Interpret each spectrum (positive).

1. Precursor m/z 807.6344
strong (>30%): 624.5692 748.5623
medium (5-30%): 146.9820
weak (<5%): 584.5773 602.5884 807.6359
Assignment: A weak lead: SM 40:2;O2, C45H89N2O6P, [M+Na]+. Observed at 22.3 min.
Assigned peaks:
  807.6359 = C45H89N2NaO6P+ (precursor)
  748.5623 = C42H80NNaO6P+
  146.9820 = C2H5NaO4P+

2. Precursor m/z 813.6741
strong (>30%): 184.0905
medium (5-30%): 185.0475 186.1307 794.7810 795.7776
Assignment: Ion formula probably C47H92N2O6P+. The selected precursor is its M+2 isotope peak. Observed at 22.4 min.

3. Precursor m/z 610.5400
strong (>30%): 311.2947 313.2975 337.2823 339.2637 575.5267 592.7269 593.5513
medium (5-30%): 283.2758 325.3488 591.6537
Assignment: Ion formula probably C37H72NO5+. Observed at 22.4 min.

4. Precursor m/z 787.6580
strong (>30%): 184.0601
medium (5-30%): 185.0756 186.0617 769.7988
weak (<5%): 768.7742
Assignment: Ion formula probably C45H90N2O6P+. The selected precursor is its M+2 isotope peak. Observed at 22.5 min.

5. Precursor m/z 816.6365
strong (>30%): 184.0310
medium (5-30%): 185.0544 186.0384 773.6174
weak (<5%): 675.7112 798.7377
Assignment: A weak lead: PC 38:2, C46H89NO8P, [M]+. The selected precursor is its M+2 isotope peak. Observed at 22.5 min.

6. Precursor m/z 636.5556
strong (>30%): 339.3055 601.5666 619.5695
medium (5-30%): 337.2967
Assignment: Reads as inorganic or metal-containing ion. Observed at 22.5 min.

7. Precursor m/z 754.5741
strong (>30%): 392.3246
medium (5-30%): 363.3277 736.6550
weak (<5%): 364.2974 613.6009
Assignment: Ion formula probably C43H81NO7P+. Observed at 22.5 min.

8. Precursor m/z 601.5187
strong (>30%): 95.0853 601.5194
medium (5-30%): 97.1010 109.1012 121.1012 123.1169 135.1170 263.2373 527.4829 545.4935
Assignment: Ion formula probably C39H69O4+. Observed at 22.5 min.
Assigned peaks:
  601.5194 = C39H69O4+ (precursor)
  545.4935 = C36H65O3+
  527.4829 = C36H63O2+
  263.2373 = C18H31O+
  135.1170 = C10H15+
  123.1169 = C9H15+
  121.1012 = C9H13+
  109.1012 = C8H13+
  97.1010 = C7H13+
  95.0853 = C7H11+

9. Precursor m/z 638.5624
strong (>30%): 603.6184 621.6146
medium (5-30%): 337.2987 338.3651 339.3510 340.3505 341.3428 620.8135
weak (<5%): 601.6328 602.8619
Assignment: Ion formula probably C39H74NO5+. The selected precursor is its M+2 isotope peak. Observed at 22.6 min.

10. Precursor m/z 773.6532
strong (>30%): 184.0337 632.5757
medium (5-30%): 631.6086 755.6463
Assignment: Ion formula probably C44H90N2O6P+. This scan alone may not settle the call. Observed at 22.6 min.

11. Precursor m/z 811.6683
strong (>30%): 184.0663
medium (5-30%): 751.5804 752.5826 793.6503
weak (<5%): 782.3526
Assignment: Ion formula probably C47H92N2O6P+. This scan alone may not settle the call. Observed at 22.6 min.

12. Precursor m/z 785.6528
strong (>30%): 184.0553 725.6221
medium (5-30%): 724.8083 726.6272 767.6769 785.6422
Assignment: Ion formula probably C45H90N2O6P+. This scan alone may not settle the call. Much of the strong signal is not assigned to this ion. Observed at 22.7 min.

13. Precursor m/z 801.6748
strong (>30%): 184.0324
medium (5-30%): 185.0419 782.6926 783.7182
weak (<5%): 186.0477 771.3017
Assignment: Ion formula probably C46H92N2O6P+. The selected precursor is its M+2 isotope peak. Observed at 22.7 min.

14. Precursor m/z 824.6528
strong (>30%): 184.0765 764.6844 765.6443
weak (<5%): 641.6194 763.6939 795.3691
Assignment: Ion formula probably C48H91NO7P+. Observed at 22.7 min.
Assigned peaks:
  184.0765 = C12H10NO+

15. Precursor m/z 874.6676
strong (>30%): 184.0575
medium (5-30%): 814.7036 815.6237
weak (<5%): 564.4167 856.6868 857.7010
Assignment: Ion formula probably C52H93NO7P+. This scan alone may not settle the call. Observed at 22.7 min.

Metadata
Organism: Homo sapiens
Acquired on: LTQ Velos ETD
Run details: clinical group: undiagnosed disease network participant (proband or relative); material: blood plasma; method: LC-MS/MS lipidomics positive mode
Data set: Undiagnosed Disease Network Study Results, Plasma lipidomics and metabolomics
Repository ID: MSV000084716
